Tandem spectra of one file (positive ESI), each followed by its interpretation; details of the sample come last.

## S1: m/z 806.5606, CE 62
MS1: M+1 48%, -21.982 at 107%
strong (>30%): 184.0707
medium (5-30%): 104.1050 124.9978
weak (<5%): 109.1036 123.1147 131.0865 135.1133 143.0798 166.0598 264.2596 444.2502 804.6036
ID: Tentative composition C46H81NO8P+. Class: Glycerophospholipids. This scan alone may not settle the call. RT = 658 s

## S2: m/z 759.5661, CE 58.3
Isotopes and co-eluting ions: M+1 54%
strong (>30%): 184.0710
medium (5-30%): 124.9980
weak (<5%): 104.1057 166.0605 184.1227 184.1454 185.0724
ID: Probably PC 34:2, C42H80NO8P, as [M+H]+. The selected precursor is its M+1 isotope peak. RT = 676 s

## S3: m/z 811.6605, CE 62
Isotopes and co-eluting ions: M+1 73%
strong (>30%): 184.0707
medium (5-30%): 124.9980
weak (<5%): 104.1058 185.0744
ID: A weak lead: SM 42:3;O2, C47H91N2O6P, [M+H]+. RT = 716 s

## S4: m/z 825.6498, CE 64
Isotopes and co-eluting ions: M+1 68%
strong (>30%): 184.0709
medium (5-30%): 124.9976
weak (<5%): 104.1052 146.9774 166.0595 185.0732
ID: Probably PC O-40:4, C48H90NO7P, as [M+H]+. The selected precursor is its M+1 isotope peak. RT = 724 s

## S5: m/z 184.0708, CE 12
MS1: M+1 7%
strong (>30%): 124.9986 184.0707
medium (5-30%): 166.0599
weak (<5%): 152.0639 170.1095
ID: Losses from the precursor: H2O to 166.0599, C3H9N to 124.9986. Composition C5H15NO4P+; not identified further. This scan alone may not settle the call. RT = 727 s

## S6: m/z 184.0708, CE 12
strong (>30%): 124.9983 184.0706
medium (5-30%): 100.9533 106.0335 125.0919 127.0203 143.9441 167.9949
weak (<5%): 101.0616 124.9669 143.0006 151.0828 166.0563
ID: Losses from the precursor: C3H9N to 124.9983. Composition C5H15NO4P+; not identified further. This scan alone may not settle the call. RT = 772 s

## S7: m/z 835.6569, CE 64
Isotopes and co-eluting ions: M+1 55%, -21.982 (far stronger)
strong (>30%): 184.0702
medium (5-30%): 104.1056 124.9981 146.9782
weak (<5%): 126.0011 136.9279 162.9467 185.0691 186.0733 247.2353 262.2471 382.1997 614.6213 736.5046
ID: Composition C47H93N2NaO6P+; not identified further. This ion alone may not settle the call. RT = 775 s

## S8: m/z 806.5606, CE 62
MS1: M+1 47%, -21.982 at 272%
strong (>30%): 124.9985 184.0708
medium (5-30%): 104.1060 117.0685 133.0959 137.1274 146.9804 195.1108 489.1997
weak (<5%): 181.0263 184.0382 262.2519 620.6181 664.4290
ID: C46H81NO8P+; most likely C46H80NO8P as [M+H]+. No structure assigned. RT = 825 s

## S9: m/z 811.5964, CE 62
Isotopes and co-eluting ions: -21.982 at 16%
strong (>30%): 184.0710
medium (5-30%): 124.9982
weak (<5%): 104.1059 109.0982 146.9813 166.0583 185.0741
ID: Probably PC 38:4, C46H84NO8P, as [M+H]+. The selected precursor is its M+1 isotope peak. RT = 829 s

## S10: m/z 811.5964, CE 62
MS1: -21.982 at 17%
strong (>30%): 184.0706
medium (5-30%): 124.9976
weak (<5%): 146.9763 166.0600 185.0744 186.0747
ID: Composition C46H85NO8P+; not identified further. Class: Glycerophospholipids. The selected precursor is its M+1 isotope peak. RT = 866 s

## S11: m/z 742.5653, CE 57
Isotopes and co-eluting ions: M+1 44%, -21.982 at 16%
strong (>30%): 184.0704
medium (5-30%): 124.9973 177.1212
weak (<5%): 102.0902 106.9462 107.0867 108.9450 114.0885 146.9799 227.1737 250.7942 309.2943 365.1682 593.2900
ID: Tentative composition C42H81NO7P+. This ion alone may not settle the call. RT = 903 s

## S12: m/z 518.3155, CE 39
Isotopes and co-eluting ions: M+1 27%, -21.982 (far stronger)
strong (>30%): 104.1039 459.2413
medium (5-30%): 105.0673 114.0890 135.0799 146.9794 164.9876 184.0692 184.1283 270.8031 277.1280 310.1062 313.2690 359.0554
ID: Losses from the precursor: C3H9N to 459.2413. Tentative composition C24H50NNaO7P+. Much of the strong signal is not assigned to this ion. RT = 919 s

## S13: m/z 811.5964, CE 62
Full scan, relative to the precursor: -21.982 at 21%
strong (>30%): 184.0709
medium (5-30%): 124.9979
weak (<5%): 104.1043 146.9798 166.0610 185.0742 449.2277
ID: Probably PC 38:4, C46H84NO8P, as [M+H]+. The selected precursor is its M+1 isotope peak. RT = 987 s

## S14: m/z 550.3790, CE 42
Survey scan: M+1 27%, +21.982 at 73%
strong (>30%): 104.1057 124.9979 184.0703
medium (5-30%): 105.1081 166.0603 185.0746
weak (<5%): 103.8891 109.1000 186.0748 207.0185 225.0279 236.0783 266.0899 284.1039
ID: Peaks explained: 124.9979 C2H6O4P+, 104.1057 C5H14NO+. Composition C28H57NO7P+; not identified further. RT = 1017 s

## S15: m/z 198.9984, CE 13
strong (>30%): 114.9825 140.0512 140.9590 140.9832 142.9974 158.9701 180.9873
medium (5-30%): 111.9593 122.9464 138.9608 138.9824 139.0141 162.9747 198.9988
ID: Reads as inorganic or metal-containing ion. This scan alone may not settle the call. RT = 1042 s

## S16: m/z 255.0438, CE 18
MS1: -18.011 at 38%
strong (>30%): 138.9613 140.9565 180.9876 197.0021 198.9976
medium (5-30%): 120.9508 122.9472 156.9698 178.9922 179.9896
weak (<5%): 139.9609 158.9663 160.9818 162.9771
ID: Formula candidates: C7H15N2O4S2+ (score 0.18, explains 82%). RT = 1047 s

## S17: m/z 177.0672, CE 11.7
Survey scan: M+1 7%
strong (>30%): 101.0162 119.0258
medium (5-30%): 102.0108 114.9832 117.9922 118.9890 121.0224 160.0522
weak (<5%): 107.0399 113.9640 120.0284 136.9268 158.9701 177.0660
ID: Formula candidates: C6H13N2O2S+ (score 0.33, explains 34%). RT = 1090 s

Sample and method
Organism or sample type: Homo sapiens
MS platform: Agilent 6550 QTOF
Material: follicular fluid
Method: RPLC positive mode
This injection: fertility status: Control; sample source: Follicular fluid
Study: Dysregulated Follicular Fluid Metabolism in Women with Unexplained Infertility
